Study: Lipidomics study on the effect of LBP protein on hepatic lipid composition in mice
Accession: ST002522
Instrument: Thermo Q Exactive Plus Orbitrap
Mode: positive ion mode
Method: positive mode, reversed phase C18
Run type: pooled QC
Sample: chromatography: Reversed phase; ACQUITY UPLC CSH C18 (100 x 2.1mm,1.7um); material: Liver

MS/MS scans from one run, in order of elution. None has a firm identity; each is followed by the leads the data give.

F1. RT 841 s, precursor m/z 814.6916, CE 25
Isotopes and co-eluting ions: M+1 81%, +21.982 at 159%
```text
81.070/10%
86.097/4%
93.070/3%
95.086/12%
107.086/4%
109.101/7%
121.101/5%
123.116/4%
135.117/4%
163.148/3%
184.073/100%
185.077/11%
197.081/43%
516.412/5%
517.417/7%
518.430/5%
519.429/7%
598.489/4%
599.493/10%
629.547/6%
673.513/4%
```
Fragments with one fitting formula: 121.101 C9H13+, 109.101 C8H13+, 95.086 C7H11+, 81.070 C6H9+.

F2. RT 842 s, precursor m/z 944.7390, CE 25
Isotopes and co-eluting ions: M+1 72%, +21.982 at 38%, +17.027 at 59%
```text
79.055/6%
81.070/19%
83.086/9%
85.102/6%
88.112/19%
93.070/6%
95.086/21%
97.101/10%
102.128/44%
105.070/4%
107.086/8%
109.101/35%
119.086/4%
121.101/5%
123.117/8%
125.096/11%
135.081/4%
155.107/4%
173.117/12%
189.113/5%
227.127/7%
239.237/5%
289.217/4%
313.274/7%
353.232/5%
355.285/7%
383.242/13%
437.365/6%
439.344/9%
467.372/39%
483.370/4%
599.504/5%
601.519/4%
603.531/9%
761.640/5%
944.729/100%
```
Fragments with one fitting formula: 155.107 C9H15O2+, 135.081 C9H11O+, 123.117 C9H15+, 121.101 C9H13+, 119.086 C9H11+, 109.101 C8H13+, 107.086 C8H11+, 105.070 C8H9+, 102.128 C6H16N+, 97.101 C7H13+, 95.086 C7H11+, 93.070 C7H9+, 88.112 C5H14N+, 85.102 C6H13+, 83.086 C6H11+, 81.070 C6H9+, 79.055 C6H7+.

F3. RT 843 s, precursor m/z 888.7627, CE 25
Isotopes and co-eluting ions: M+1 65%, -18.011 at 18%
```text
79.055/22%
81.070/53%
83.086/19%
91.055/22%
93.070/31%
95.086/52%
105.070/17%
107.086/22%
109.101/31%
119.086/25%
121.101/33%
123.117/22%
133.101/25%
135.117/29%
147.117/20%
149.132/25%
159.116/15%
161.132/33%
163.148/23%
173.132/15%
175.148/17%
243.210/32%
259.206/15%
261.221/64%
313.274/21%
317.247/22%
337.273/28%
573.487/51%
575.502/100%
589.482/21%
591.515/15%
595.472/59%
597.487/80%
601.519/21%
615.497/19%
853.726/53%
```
Tentative composition C55H102NO7+.
Peak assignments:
m/z 853.726 C55H97O6+ (H2O + NH3 lost)
m/z 601.519 C39H69O4+
m/z 589.482 C37H65O5+
m/z 575.502 C37H67O4+
m/z 573.487 C37H65O4+
m/z 337.273 C21H37O3+
m/z 317.247 C21H33O2+
m/z 313.274 C19H37O3+
m/z 259.206 C18H27O+
m/z 243.210 C18H27+
m/z 175.148 C13H19+
m/z 173.132 C13H17+
m/z 163.148 C12H19+
m/z 161.132 C12H17+
m/z 159.116 C12H15+
m/z 149.132 C11H17+
m/z 147.117 C11H15+
m/z 135.117 C10H15+
m/z 133.101 C10H13+
m/z 123.117 C9H15+
m/z 121.101 C9H13+
m/z 119.086 C9H11+
m/z 109.101 C8H13+
m/z 107.086 C8H11+
m/z 105.070 C8H9+
m/z 95.086 C7H11+
m/z 93.070 C7H9+
m/z 91.055 C7H7+
m/z 83.086 C6H11+
m/z 81.070 C6H9+
m/z 79.055 C6H7+

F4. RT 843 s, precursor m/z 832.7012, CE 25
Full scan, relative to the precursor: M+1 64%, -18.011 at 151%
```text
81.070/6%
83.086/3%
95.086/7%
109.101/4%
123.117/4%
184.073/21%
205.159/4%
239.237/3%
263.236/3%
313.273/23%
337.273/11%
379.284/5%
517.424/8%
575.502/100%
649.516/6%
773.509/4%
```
Fragments with one fitting formula: 95.086 C7H11+, 81.070 C6H9+.

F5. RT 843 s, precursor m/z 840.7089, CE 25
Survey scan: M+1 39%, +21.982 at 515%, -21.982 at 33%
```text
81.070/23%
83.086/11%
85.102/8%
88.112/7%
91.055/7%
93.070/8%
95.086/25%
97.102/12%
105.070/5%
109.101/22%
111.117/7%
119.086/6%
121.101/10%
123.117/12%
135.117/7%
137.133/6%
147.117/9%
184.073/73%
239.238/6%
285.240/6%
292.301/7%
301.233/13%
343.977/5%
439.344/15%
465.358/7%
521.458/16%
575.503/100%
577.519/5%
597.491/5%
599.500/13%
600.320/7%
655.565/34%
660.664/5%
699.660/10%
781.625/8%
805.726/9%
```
Fragments with one fitting formula: 147.117 C11H15+, 137.133 C10H17+, 135.117 C10H15+, 123.117 C9H15+, 121.101 C9H13+, 119.086 C9H11+, 111.117 C8H15+, 109.101 C8H13+, 105.070 C8H9+, 97.102 C7H13+, 95.086 C7H11+, 93.070 C7H9+, 91.055 C7H7+, 88.112 C5H14N+, 85.102 C6H13+, 83.086 C6H11+, 81.070 C6H9+.

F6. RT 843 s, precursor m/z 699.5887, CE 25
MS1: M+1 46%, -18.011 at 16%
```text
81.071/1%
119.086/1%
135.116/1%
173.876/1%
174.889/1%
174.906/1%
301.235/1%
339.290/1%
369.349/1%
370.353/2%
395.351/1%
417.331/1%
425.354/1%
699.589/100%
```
Tentative composition C43H80NaO5+. A better scan would help confirm this.

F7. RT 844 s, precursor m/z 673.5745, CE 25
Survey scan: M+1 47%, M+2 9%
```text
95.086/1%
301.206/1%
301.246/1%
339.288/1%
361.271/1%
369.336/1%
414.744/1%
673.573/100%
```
C41H78NaO5+; most likely C41H78O5 as [M+Na]+. No structure assigned. Class: Glycerolipids.
Peak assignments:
m/z 673.573 precursor
m/z 369.336 C23H45O3+
m/z 361.271 C21H38NaO3+
m/z 339.288 C19H40NaO3+
m/z 95.086 C7H11+

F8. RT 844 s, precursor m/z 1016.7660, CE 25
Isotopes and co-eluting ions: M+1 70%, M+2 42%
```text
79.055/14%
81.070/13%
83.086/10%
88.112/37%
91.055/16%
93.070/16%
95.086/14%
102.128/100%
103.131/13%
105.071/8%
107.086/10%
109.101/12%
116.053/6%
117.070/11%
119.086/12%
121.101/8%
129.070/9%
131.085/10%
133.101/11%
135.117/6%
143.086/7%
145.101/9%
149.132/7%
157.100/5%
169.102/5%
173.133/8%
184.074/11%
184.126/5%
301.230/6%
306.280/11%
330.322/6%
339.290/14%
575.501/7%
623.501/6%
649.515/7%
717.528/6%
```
Fragments with one fitting formula: 173.133 C13H17+, 169.102 C13H13+, 149.132 C11H17+, 145.101 C11H13+, 143.086 C11H11+, 135.117 C10H15+, 133.101 C10H13+, 129.070 C10H9+, 121.101 C9H13+, 119.086 C9H11+, 117.070 C9H9+, 109.101 C8H13+, 107.086 C8H11+, 105.071 C8H9+, 102.128 C6H16N+, 95.086 C7H11+, 93.070 C7H9+, 91.055 C7H7+, 88.112 C5H14N+, 83.086 C6H11+, 81.070 C6H9+, 79.055 C6H7+.
